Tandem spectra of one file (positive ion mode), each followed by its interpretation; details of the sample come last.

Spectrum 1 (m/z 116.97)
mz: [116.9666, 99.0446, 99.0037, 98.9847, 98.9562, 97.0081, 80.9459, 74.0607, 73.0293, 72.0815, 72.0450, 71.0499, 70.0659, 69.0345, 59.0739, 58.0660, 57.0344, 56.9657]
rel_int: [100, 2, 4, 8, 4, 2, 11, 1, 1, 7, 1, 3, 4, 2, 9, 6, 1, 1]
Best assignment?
No confident formula. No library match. RT 2.1 min. Collision energy 30.

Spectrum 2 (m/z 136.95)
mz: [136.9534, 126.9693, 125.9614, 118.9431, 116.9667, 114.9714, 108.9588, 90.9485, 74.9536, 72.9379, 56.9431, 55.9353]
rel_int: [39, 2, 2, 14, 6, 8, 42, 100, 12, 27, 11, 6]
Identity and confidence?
Reads as inorganic or metal-containing ion. (p = 0.80). RT 2.3 min. Collision energy 30.

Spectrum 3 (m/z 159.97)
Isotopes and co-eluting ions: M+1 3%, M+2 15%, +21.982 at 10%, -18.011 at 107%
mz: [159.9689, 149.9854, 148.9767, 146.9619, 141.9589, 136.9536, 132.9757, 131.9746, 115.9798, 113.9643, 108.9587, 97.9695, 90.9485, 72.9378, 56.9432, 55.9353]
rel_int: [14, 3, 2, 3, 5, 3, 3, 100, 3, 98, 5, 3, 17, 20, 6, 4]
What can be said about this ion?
Reads as inorganic or metal-containing ion. (p = 0.80). RT 2.3 min. Collision energy 30.

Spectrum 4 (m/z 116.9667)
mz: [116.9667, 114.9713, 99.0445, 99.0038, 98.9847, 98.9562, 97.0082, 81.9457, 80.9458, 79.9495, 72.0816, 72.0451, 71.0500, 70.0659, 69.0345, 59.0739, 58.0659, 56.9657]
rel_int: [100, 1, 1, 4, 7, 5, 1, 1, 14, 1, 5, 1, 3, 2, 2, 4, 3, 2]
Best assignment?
No confident formula. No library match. RT 2.3 min. Collision energy 30.

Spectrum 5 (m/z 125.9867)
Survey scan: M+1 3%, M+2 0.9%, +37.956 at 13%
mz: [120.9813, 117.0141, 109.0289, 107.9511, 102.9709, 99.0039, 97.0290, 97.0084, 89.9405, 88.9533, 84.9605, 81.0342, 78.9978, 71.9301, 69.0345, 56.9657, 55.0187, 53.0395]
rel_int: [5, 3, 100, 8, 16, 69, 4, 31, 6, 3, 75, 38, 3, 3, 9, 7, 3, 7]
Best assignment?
No confident formula. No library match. RT 2.3 min. Collision energy 30.

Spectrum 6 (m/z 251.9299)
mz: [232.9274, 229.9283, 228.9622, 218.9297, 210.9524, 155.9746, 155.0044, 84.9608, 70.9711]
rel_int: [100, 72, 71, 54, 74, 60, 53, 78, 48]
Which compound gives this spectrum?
Reads as inorganic or metal-containing ion. (p = 0.65). RT 2.3 min. Collision energy 30.

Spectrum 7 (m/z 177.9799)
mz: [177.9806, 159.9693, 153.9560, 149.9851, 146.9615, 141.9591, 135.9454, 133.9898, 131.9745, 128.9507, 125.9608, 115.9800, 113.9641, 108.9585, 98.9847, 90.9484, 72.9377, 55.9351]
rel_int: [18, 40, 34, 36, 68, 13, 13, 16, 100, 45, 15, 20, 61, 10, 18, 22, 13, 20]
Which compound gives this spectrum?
Reads as inorganic or metal-containing ion. (p = 0.80) The spectrum may be mixed. RT 2.2 min. Collision energy 30.

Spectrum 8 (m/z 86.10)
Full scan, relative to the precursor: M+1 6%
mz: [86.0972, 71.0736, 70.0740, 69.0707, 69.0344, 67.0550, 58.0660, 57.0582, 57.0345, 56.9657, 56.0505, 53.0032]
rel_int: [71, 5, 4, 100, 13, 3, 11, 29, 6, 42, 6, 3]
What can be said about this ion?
No confident formula. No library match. RT 2.3 min. Collision energy 30.

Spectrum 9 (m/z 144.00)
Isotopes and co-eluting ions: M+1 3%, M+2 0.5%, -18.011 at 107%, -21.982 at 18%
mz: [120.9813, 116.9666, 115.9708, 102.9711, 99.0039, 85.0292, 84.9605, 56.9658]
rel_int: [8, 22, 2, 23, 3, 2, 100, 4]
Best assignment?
Reads as inorganic or metal-containing ion. (p = 0.80). RT 2.3 min. Collision energy 30.

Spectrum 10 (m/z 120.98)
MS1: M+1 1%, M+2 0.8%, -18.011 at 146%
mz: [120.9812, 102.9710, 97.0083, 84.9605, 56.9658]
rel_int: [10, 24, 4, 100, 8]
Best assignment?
Reads as inorganic or metal-containing ion. (p = 0.80). RT 2.3 min. Collision energy 30.

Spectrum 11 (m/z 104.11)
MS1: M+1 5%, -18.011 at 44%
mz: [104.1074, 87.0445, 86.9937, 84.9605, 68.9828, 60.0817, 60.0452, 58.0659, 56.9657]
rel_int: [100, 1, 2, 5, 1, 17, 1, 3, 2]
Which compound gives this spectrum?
No confident formula. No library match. RT 2.3 min. Collision energy 30.

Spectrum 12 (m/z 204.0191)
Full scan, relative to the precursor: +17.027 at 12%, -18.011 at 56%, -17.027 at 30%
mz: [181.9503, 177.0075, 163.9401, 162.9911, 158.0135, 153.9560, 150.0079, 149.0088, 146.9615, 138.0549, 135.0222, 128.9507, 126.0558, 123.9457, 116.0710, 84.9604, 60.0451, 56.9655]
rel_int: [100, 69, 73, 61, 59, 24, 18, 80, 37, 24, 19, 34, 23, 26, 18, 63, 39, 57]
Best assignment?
Fragments with one fitting formula: 126.0558 C6H8NO2+, 60.0451 C2H6NO+. No confident formula. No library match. RT 2.1 min. Collision energy 30.

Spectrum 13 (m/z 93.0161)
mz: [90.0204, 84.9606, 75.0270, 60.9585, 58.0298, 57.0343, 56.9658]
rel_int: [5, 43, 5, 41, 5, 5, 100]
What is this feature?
Reads as inorganic or metal-containing ion. (p = 0.80) The spectrum may be mixed. RT 2.2 min. Collision energy 30.

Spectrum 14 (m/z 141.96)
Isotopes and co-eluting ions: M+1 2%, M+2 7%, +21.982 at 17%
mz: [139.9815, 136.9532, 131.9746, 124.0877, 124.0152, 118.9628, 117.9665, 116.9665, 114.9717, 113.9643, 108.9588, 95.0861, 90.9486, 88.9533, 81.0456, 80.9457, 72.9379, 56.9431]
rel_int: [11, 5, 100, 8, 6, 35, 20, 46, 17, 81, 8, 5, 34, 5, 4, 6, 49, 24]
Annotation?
Reads as inorganic or metal-containing ion. (p = 0.80). RT 2.3 min. Collision energy 30.

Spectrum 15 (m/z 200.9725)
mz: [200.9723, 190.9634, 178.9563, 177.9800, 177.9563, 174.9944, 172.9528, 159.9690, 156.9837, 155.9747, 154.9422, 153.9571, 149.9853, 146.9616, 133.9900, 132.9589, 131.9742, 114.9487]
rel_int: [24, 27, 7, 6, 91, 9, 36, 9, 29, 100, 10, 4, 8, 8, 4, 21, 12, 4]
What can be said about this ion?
Reads as inorganic or metal-containing ion. (p = 0.80). RT 2.3 min. Collision energy 30.

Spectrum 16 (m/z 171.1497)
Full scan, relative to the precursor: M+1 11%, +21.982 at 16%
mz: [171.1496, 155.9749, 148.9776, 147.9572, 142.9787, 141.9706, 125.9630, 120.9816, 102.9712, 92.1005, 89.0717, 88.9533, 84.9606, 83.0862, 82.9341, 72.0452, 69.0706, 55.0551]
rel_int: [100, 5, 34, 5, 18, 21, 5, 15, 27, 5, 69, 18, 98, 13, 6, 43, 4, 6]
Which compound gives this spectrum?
Fragments with one fitting formula: 89.0717 C3H9N2O+, 83.0862 C6H11+, 72.0452 C3H6NO+, 55.0551 C4H7+. No confident formula. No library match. RT 2.1 min. Collision energy 30.

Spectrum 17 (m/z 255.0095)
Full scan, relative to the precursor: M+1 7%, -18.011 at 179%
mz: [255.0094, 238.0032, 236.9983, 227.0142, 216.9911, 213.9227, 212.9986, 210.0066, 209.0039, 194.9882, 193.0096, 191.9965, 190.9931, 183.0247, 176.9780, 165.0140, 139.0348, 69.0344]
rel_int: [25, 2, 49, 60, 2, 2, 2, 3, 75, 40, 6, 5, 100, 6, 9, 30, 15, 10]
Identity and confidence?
Fragments with one fitting formula: 69.0344 C4H5O+. No confident formula. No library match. RT 2.1 min. Collision energy 30.

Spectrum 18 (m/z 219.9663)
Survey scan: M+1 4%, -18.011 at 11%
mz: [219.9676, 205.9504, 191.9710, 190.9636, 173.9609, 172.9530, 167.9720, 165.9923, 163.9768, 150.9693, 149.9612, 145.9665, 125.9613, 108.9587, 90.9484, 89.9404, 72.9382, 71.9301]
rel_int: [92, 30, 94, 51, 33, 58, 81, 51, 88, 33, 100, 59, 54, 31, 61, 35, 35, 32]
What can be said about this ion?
Reads as inorganic or metal-containing ion. (p = 0.80). RT 2.1 min. Collision energy 30.

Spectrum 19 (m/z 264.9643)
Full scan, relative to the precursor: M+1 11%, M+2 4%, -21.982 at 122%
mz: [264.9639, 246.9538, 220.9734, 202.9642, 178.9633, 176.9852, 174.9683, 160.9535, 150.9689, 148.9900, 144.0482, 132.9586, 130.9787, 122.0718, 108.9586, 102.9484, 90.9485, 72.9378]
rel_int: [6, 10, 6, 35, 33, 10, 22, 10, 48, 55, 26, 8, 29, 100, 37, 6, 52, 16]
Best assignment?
No confident formula. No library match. RT 2.1 min. Collision energy 30.

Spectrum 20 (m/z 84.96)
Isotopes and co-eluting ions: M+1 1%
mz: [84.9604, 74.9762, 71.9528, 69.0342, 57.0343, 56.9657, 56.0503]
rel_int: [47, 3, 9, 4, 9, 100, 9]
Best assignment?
No confident formula. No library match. RT 2.2 min. Collision energy 30.

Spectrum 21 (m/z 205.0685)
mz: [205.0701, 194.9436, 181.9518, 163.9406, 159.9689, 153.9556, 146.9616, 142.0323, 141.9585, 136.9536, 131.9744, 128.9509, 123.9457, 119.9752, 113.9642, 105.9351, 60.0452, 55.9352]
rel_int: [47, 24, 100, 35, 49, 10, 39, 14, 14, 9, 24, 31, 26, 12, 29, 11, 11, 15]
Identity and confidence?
Reads as inorganic or metal-containing ion. (p = 0.80) The spectrum may be mixed. RT 2.3 min. Collision energy 30.

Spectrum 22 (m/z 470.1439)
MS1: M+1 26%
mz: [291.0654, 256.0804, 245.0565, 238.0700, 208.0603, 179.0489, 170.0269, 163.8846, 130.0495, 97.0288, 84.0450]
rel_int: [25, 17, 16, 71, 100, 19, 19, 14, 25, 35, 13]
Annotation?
Fragments with one fitting formula: 84.0450 C4H6NO+. No confident formula. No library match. RT 2.2 min. Collision energy 30.

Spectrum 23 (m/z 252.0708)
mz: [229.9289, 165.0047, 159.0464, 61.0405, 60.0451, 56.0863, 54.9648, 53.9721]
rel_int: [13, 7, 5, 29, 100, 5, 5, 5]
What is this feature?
Fragments with one fitting formula: 60.0451 C2H6NO+. No confident formula. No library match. RT 2.1 min. Collision energy 30.

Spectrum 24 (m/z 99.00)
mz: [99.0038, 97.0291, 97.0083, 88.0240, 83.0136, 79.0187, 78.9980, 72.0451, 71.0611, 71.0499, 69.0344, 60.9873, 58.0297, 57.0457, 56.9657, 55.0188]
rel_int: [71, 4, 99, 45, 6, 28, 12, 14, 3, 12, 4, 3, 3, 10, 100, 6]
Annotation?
No confident formula. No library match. RT 2.3 min. Collision energy 30.

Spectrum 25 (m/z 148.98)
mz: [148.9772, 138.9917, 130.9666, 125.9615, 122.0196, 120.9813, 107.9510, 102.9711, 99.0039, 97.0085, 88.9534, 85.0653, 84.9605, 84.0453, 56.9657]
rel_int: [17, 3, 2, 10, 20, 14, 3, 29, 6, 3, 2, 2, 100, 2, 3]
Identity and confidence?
Reads as inorganic or metal-containing ion. (p = 0.80). RT 2.3 min. Collision energy 30.

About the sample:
Species: Zea mays
Instrument: Thermo Q Exactive Orbitrap
Treatment: control temperature (normal day / normal night)
Material: Maize kernel
Time: 16 days after pollination
Method: positive mode
Sample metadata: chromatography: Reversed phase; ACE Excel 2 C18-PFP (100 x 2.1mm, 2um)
Dataset: 2014 Biotron Experiment Metabolites
Repository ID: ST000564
